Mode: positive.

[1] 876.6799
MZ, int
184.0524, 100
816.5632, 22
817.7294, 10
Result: A weak lead: PC O-44:6, C52H94NO7P, [M+H]+. This scan alone may not settle the call. Retention time: 23.3 min.

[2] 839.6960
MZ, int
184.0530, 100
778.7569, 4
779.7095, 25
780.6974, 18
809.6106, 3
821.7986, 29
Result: Ion formula probably C49H96N2O6P+. This scan alone may not settle the call. Retention time: 23.4 min.

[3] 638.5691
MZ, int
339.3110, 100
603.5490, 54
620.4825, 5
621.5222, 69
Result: Ion formula C39H76NO5+; adduct and structure open. This scan alone may not settle the call. Some main peaks are unassigned, so the spectrum may be mixed. Retention time: 23.4 min.

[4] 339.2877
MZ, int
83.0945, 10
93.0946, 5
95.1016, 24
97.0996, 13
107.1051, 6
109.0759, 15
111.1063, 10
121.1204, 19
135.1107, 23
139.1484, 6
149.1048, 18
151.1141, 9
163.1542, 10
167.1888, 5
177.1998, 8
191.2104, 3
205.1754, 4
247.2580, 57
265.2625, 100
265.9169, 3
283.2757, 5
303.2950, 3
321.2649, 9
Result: Ion formula probably C21H39O3+. This scan alone may not settle the call. Retention time: 23.4 min.

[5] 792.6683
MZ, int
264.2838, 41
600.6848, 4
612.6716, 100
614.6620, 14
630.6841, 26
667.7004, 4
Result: Ion formula C48H90NO7+; adduct and structure open. This scan alone may not settle the call. Some main peaks are unassigned, so the spectrum may be mixed. Retention time: 23.5 min.

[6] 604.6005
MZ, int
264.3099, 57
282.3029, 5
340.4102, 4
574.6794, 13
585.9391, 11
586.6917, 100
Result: Ion formula C40H78NO2+; adduct and structure open. This scan alone may not settle the call. Some main peaks are unassigned, so the spectrum may be mixed. Retention time: 23.6 min.

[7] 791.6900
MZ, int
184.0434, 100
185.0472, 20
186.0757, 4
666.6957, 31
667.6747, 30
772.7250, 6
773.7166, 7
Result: A weak lead: PE-Cer 43:0;O2, C45H93N2O6P, [M+H]+. The selected precursor is its M+2 isotope peak. Retention time: 23.6 min.

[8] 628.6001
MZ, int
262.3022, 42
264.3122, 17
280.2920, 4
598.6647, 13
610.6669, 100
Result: Reads as inorganic or metal-containing ion. Retention time: 23.7 min.

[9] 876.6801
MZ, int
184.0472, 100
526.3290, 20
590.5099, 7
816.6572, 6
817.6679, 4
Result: Ion formula probably C52H95NO7P+. This scan alone may not settle the call. Some main peaks are unassigned, so the spectrum may be mixed. Retention time: 23.8 min.

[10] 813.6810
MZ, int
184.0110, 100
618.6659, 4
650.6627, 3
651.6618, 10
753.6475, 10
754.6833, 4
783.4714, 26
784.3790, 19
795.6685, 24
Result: Ion formula probably C47H94N2O6P+. This scan alone may not settle the call. Retention time: 23.8 min.

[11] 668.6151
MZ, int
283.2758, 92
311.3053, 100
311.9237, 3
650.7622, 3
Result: Ion formula C41H82NO5+; adduct and structure open. This scan alone may not settle the call. Some main peaks are unassigned, so the spectrum may be mixed. Retention time: 23.8 min.

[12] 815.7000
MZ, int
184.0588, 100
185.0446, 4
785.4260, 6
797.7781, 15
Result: Ion formula probably C47H96N2O6P+. This scan alone may not settle the call. Retention time: 23.9 min.

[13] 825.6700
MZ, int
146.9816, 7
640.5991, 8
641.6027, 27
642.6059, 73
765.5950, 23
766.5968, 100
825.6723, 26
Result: Probably SM 41:1;O2, C46H93N2O6P, as [M+Na]+. The selected precursor is its M+2 isotope peak. Retention time: 23.9 min.

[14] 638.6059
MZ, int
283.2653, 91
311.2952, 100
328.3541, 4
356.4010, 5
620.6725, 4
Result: Ion formula probably C40H80NO4+. This scan alone may not settle the call. Retention time: 23.9 min.

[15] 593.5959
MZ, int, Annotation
309.3259, 23, C20H41N2+
310.3097, 100, C20H40NO+
327.3361, 34, C20H43N2O+
Result: [M+H]+ of C38H76N2O2; probably CCCCCCCCCCCCCCCCCC(=O)NCCNC(=O)CCCCCCCCCCCCCCCCC or a near isomer. Likely class: Fatty Acyls. Retention time: 24.0 min.
Possible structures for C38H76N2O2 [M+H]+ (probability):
- 75% CCCCCCCCCCCCCCCCCC(=O)NCCNC(=O)CCCCCCCCCCCCCCCCC
- 25% other

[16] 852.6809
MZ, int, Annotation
184.0595, 100, C8H10NO4+
792.7570, 8, 
793.7242, 5, 
Result: Ion formula probably C50H95NO7P+. Retention time: 24.0 min.

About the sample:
Organism or sample type: Homo sapiens
Mass spectrometer: LTQ Velos ETD
Preparation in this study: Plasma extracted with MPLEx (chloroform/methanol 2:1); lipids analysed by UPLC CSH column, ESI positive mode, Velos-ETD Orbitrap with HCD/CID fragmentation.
Material: blood plasma
Method: LC-MS/MS lipidomics, positive mode
Dataset: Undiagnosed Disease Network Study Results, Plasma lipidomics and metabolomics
